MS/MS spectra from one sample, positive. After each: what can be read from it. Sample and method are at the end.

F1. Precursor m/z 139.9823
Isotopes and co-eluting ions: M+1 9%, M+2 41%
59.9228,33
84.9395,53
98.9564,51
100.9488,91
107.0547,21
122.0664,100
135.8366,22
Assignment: Likely inorganic or metal-containing ion. Confidence 0.80. Elutes at 13.8 min. Collision energy 15.

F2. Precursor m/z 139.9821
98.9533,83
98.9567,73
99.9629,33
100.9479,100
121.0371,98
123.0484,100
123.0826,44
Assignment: Likely inorganic or metal-containing ion. A better scan would help confirm this. Confidence 0.78. Elutes at 13.7 min. Collision energy 15.

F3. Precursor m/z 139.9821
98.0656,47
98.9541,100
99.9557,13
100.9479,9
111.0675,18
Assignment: Likely inorganic or metal-containing ion. A better scan would help confirm this. Confidence 0.78. Elutes at 13.7 min. Collision energy 15.

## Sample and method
Instrument: Waters SYNAPT G2-S
